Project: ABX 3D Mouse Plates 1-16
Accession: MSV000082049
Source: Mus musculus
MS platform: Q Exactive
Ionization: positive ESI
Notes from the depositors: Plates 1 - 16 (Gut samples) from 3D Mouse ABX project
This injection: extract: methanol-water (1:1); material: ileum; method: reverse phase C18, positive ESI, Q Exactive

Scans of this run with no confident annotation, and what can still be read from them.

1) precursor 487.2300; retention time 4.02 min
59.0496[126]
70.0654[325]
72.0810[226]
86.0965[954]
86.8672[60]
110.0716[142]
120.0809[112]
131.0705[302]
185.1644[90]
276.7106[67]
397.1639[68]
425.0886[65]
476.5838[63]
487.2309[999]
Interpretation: Low-mass fragments fit 131.0705 C6H11O3+, 120.0809 C8H10N+, 110.0716 C5H8N3+, 86.0965 C5H12N+, 72.0810 C4H10N+, 70.0654 C4H8N+, 59.0496 C3H7O+. Commonly read as 86.0965 (leucine or isoleucine immonium), 70.0654 (proline immonium), though other structures fit. Candidate ion formulas, none certain: C23H31N6O6+ (score 0.12, explains 81%).

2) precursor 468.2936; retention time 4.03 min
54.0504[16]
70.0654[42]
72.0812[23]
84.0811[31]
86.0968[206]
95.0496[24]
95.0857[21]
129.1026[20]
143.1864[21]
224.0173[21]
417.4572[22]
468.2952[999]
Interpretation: Ion formula probably C23H43NNaO7+. A better scan would help confirm this.
Peaks: 70.0654: C4H8N+; 72.0812: C4H10N+; 84.0811: C5H10N+; 86.0968: C5H12N+; 95.0496: C6H7O+; 95.0857: C7H11+; 468.2952: C23H43NNaO7+ (precursor)

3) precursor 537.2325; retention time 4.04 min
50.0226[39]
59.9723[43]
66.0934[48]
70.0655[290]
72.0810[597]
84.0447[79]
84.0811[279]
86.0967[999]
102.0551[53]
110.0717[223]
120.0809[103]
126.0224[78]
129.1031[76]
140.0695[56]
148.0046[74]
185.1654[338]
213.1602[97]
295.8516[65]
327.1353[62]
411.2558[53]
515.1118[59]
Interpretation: Low-mass fragments fit 120.0809 C8H10N+, 110.0717 C5H8N3+, 102.0551 C4H8NO2+, 86.0967 C5H12N+, 84.0811 C5H10N+, 84.0447 C4H6NO+, 72.0810 C4H10N+, 70.0655 C4H8N+. Commonly read as 110.0717 (histidine immonium), 86.0967 (leucine or isoleucine immonium), 84.0811 (lysine or pipecolate immonium), though other structures fit.

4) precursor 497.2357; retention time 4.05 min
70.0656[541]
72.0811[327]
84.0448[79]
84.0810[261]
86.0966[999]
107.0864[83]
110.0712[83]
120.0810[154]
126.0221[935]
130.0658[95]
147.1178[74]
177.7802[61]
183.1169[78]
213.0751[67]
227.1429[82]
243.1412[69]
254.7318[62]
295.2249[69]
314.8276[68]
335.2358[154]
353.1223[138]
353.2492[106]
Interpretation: Low-mass fragments fit 130.0658 C9H8N+, 120.0810 C8H10N+, 110.0712 C5H8N3+, 86.0966 C5H12N+, 84.0810 C5H10N+, 84.0448 C4H6NO+, 72.0811 C4H10N+, 70.0656 C4H8N+. Commonly read as 120.0810 (phenylalanine immonium), 86.0966 (leucine or isoleucine immonium), 84.0810 (lysine or pipecolate immonium), though other structures fit.

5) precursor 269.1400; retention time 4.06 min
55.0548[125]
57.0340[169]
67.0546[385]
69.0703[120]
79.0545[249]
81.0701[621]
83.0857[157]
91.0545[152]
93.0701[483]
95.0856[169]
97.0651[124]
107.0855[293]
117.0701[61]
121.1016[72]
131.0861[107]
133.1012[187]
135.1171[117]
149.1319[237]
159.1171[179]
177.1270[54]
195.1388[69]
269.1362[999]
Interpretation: Losses from the precursor: C2H2O3 to 195.1388. Low-mass fragments fit 159.1171 C12H15+, 135.1171 C10H15+, 133.1012 C10H13+, 131.0861 C10H11+, 121.1016 C9H13+, 117.0701 C9H9+, 107.0855 C8H11+, 97.0651 C6H9O+, 95.0856 C7H11+, 93.0701 C7H9+, 91.0545 C7H7+, 83.0857 C6H11+, 81.0701 C6H9+, 79.0545 C6H7+, 69.0703 C5H9+, 67.0546 C5H7+, 57.0340 C3H5O+, 55.0548 C4H7+. Commonly read as 91.0545 (benzyl or tropylium), though other structures fit.

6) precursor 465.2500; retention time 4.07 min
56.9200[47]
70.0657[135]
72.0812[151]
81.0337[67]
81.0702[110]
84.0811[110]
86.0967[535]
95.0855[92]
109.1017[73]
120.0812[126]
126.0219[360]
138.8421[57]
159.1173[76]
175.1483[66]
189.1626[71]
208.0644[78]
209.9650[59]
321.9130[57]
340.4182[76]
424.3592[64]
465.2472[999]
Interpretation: Low-mass fragments fit 159.1173 C12H15+, 120.0812 C8H10N+, 109.1017 C8H13+, 95.0855 C7H11+, 86.0967 C5H12N+, 84.0811 C5H10N+, 81.0702 C6H9+, 81.0337 C5H5O+, 72.0812 C4H10N+, 70.0657 C4H8N+. Commonly read as 120.0812 (phenylalanine immonium), 86.0967 (leucine or isoleucine immonium), 84.0811 (lysine or pipecolate immonium), though other structures fit. Candidate ion formulas, none certain: C26H33N4O4+ (score 0.24, explains 69%).

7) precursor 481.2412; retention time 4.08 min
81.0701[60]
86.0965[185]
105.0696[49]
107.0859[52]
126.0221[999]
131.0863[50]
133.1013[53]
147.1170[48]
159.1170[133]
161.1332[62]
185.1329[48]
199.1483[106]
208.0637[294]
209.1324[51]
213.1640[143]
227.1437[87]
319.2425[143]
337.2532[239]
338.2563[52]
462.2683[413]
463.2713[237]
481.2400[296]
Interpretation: Low-mass fragments fit 161.1332 C12H17+, 159.1170 C12H15+, 133.1013 C10H13+, 107.0859 C8H11+, 86.0965 C5H12N+, 81.0701 C6H9+. Commonly read as 86.0965 (leucine or isoleucine immonium), though other structures fit.

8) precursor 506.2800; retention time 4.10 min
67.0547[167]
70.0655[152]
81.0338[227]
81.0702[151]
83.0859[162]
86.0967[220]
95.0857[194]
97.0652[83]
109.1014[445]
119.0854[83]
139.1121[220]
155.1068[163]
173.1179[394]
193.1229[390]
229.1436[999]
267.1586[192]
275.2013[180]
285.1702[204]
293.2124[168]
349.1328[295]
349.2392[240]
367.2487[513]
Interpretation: Low-mass fragments fit 173.1179 C9H17O3+, 155.1068 C9H15O2+, 139.1121 C9H15O+, 119.0854 C9H11+, 109.1014 C8H13+, 97.0652 C6H9O+, 95.0857 C7H11+, 86.0967 C5H12N+, 83.0859 C6H11+, 81.0702 C6H9+, 81.0338 C5H5O+, 70.0655 C4H8N+, 67.0547 C5H7+. Commonly read as 86.0967 (leucine or isoleucine immonium), 70.0655 (proline immonium), though other structures fit. Candidate ion formulas, none certain: C24H46NO6P2+ (score 0.25, explains 100%).

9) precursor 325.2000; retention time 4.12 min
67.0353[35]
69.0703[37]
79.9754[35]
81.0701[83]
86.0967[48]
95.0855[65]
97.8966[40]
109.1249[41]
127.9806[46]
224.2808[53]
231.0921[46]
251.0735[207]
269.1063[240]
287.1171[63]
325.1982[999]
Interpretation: Low-mass fragments fit 95.0855 C7H11+, 86.0967 C5H12N+, 81.0701 C6H9+, 69.0703 C5H9+. Commonly read as 86.0967 (leucine or isoleucine immonium), though other structures fit.

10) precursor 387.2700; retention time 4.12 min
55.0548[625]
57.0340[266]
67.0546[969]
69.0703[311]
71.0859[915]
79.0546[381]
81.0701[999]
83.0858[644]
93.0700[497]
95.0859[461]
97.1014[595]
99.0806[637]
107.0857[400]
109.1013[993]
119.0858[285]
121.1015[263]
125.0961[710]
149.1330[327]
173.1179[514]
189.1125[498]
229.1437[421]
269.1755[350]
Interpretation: Low-mass fragments fit 173.1179 C9H17O3+, 149.1330 C11H17+, 125.0961 C8H13O+, 121.1015 C9H13+, 119.0858 C9H11+, 109.1013 C8H13+, 107.0857 C8H11+, 99.0806 C6H11O+, 97.1014 C7H13+, 95.0859 C7H11+, 93.0700 C7H9+, 83.0858 C6H11+, 81.0701 C6H9+, 79.0546 C6H7+, 71.0859 C5H11+, 69.0703 C5H9+, 67.0546 C5H7+, 57.0340 C3H5O+, 55.0548 C4H7+.

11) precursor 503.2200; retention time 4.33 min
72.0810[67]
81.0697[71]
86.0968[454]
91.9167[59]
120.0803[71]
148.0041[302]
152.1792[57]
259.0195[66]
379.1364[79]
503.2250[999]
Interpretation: Low-mass fragments fit 86.0968 C5H12N+, 81.0697 C6H9+, 72.0810 C4H10N+. Commonly read as 86.0968 (leucine or isoleucine immonium), though other structures fit.

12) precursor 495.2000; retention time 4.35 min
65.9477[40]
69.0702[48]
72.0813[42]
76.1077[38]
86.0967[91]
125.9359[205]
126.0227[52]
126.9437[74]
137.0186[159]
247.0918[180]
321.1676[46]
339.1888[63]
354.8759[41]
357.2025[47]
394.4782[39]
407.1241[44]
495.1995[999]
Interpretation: Low-mass fragments fit 86.0967 C5H12N+, 72.0813 C4H10N+, 69.0702 C5H9+. Commonly read as 86.0967 (leucine or isoleucine immonium), though other structures fit.

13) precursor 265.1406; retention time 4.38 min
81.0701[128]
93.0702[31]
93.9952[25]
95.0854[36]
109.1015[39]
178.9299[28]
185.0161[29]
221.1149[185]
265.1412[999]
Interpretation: Ion formula probably C13H22NaO4+.
Peaks: 81.0701: C6H9+; 93.0702: C7H9+; 95.0854: C7H11+; 109.1015: C8H13+; 221.1149: C11H18NaO3+; 265.1412: C13H22NaO4+ (precursor)

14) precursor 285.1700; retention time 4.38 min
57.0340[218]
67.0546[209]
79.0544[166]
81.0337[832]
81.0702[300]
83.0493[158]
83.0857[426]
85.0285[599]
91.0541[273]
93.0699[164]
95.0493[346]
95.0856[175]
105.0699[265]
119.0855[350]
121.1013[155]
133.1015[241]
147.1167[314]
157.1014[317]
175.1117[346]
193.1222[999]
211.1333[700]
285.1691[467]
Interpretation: Likely formula C15H24O5 ([M+H]+, ion C15H25O5+). Class: Fatty Acyls.
Peaks: 57.0340: C3H5O+; 67.0546: C5H7+; 79.0544: C6H7+; 81.0337: C5H5O+; 81.0702: C6H9+; 83.0493: C5H7O+; 83.0857: C6H11+; 85.0285: C4H5O2+; 91.0541: C7H7+; 93.0699: C7H9+; 95.0493: C6H7O+; 95.0856: C7H11+; 105.0699: C8H9+; 119.0855: C9H11+; 121.1013: C9H13+; 133.1015: C10H13+; 147.1167: C11H15+; 157.1014: C12H13+; 175.1117: C12H15O+; 193.1222: C12H17O2+; 211.1333: C12H19O3+; 285.1691: C15H25O5+ (precursor)
Ranked candidates for C15H24O5 [M+H]+: 0.11 O=C(CCCCCCCc1ccco1)OCC(O)CO (in silico); 0.10 CCC=CCC1C(=O)CCC1CC(=O)OCC(O)CO; 0.79 not listed

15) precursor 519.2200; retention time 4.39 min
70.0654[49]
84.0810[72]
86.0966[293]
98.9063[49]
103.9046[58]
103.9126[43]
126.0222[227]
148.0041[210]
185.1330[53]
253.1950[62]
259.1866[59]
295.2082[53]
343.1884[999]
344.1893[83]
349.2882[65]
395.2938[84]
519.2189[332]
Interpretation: Losses from the precursor: C6H8O6 to 343.1884. Low-mass fragments fit 86.0966 C5H12N+, 84.0810 C5H10N+. Commonly read as 86.0966 (leucine or isoleucine immonium), though other structures fit.

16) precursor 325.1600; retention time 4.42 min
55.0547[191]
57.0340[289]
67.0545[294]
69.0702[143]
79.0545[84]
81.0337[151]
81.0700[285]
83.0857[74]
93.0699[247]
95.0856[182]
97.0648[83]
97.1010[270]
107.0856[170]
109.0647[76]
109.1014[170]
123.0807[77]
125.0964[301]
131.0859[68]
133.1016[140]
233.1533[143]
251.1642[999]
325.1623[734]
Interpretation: Low-mass fragments fit 133.1016 C10H13+, 131.0859 C10H11+, 125.0964 C8H13O+, 123.0807 C8H11O+, 109.1014 C8H13+, 109.0647 C7H9O+, 107.0856 C8H11+, 97.1010 C7H13+, 97.0648 C6H9O+, 95.0856 C7H11+, 93.0699 C7H9+, 83.0857 C6H11+, 81.0700 C6H9+, 81.0337 C5H5O+, 79.0545 C6H7+, 69.0702 C5H9+, 67.0545 C5H7+, 57.0340 C3H5O+, 55.0547 C4H7+.

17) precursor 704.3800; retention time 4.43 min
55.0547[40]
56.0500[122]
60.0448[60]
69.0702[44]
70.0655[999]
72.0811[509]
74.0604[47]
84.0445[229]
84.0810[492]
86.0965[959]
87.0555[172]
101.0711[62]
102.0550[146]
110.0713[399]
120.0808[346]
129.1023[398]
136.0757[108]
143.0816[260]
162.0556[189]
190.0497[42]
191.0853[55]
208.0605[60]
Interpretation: Low-mass fragments fit 143.0816 C6H11N2O2+, 136.0757 C8H10NO+, 129.1023 C6H13N2O+, 120.0808 C8H10N+, 110.0713 C5H8N3+, 102.0550 C4H8NO2+, 101.0711 C4H9N2O+, 87.0555 C3H7N2O+, 86.0965 C5H12N+, 84.0810 C5H10N+, 84.0445 C4H6NO+, 72.0811 C4H10N+, 70.0655 C4H8N+, 60.0448 C2H6NO+, 56.0500 C3H6N+. Commonly read as 120.0808 (phenylalanine immonium), 110.0713 (histidine immonium), 86.0965 (leucine or isoleucine immonium), though other structures fit.

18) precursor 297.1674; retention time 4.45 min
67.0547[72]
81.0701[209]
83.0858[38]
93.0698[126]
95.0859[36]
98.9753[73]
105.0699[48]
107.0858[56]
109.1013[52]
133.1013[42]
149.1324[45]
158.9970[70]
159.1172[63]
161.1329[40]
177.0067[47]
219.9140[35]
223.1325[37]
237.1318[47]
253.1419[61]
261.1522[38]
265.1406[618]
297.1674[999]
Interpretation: Ion formula probably C14H26NaO5+.
Peaks: 67.0547: C5H7+; 81.0701: C6H9+; 83.0858: C6H11+; 93.0698: C7H9+; 95.0859: C7H11+; 105.0699: C8H9+; 107.0858: C8H11+; 109.1013: C8H13+; 133.1013: C10H13+; 149.1324: C11H17+; 159.1172: C12H15+; 161.1329: C12H17+; 223.1325: C13H19O3+; 253.1419: C12H22NaO4+; 265.1406: C13H22NaO4+; 297.1674: C14H26NaO5+ (precursor)

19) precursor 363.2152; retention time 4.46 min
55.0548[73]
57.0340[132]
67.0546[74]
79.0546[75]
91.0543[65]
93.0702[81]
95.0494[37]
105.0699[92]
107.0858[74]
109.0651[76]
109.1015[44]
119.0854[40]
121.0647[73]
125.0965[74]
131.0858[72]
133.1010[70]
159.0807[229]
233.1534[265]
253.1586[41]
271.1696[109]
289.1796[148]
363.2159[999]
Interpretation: Ion formula probably C21H31O5+.
Peaks: 55.0548: C4H7+; 57.0340: C3H5O+; 67.0546: C5H7+; 79.0546: C6H7+; 91.0543: C7H7+; 93.0702: C7H9+; 95.0494: C6H7O+; 105.0699: C8H9+; 107.0858: C8H11+; 109.0651: C7H9O+; 109.1015: C8H13+; 119.0854: C9H11+; 121.0647: C8H9O+; 125.0965: C8H13O+; 131.0858: C10H11+; 133.1010: C10H13+; 159.0807: C11H11O+; 233.1534: C15H21O2+; 253.1586: C18H21O+; 271.1696: C18H23O2+; 289.1796: C18H25O3+; 363.2159: C21H31O5+ (precursor)

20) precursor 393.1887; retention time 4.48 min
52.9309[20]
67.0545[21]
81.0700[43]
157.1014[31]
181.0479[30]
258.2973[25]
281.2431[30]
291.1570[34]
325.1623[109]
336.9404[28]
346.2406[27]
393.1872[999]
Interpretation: Ion formula probably C19H30NaO7+.
Peaks: 67.0545: C5H7+; 81.0700: C6H9+; 157.1014: C12H13+; 181.0479: C7H10NaO4+; 291.1570: C15H24NaO4+; 325.1623: C15H26NaO6+; 393.1872: C19H30NaO7+ (precursor)
Ranked candidates for C19H30O7 [M+Na]+: 0.11 CC(=O)OCC1OC(C(C)C=CC(C)C)CC(OC(C)=O)C1OC(C)=O; 0.89 not listed

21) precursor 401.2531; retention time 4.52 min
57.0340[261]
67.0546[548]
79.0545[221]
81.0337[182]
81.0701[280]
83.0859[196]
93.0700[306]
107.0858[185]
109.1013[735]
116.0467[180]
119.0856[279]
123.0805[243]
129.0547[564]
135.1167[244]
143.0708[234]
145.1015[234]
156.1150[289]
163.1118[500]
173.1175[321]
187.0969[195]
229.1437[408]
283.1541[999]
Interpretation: Ion formula probably C21H37O7+. Another ion of the same compound would help confirm this.
Peaks: 57.0340: C3H5O+; 67.0546: C5H7+; 79.0545: C6H7+; 81.0337: C5H5O+; 81.0701: C6H9+; 83.0859: C6H11+; 93.0700: C7H9+; 107.0858: C8H11+; 109.1013: C8H13+; 119.0856: C9H11+; 123.0805: C8H11O+; 129.0547: C6H9O3+; 135.1167: C10H15+; 143.0708: C7H11O3+; 145.1015: C11H13+; 163.1118: C11H15O+; 173.1175: C9H17O3+; 187.0969: C9H15O4+; 229.1437: C12H21O4+; 283.1541: C15H23O5+

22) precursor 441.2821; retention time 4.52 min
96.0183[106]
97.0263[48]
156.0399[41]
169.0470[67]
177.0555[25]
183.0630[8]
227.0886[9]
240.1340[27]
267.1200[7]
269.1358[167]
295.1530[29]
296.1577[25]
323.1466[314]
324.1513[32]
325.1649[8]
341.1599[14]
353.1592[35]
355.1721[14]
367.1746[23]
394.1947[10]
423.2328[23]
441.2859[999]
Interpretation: Candidate ion formulas, none certain: C22H42NaO7+ (score 0.12, explains 57%).
